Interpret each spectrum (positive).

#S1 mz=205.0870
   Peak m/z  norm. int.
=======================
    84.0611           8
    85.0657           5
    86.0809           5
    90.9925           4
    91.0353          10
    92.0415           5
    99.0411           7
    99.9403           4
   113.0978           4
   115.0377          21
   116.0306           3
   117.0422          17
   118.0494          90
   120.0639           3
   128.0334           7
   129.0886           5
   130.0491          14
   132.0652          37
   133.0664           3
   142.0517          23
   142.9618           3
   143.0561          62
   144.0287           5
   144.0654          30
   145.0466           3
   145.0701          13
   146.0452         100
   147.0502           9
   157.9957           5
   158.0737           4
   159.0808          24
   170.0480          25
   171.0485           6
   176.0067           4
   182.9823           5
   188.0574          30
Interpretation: Neutral losses: CH2O2 to 159.0808. By mass alone: 85.0657 C5H9O+. Retention 112 s.

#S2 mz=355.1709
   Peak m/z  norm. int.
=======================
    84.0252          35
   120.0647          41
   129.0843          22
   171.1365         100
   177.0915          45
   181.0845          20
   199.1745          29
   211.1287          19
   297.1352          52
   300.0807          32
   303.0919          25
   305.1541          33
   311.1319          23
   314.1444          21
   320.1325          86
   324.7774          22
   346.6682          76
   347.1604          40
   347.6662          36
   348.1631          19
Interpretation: Neutral losses: H2O + NH3 to 320.1325. By mass alone: 120.0647 C4H10NO3+. Retention 176 s.

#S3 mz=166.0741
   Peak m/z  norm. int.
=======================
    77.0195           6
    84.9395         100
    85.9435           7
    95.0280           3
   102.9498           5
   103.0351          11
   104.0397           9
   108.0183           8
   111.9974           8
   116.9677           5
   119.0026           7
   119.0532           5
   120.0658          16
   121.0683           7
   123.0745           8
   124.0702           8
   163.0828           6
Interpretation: No annotation. Retention 271 s.

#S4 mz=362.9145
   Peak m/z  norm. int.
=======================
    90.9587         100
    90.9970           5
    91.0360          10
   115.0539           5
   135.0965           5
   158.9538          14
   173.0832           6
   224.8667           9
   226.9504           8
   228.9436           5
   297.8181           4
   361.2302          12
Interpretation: Reads as inorganic or metal-containing ion. Estimated probability 0.80. Retention 383 s.

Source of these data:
Mass spectrometer: maXis
Preparation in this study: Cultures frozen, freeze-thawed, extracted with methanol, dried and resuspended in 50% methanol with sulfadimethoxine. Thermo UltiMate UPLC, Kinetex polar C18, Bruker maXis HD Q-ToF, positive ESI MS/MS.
Time: 72 h anaerobic incubation
Run type: medium control
Method: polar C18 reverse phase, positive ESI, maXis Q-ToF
Strain: Lachnospiraceae sp. 2_1_58FAA
Medium: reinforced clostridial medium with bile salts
Extract: methanol
Data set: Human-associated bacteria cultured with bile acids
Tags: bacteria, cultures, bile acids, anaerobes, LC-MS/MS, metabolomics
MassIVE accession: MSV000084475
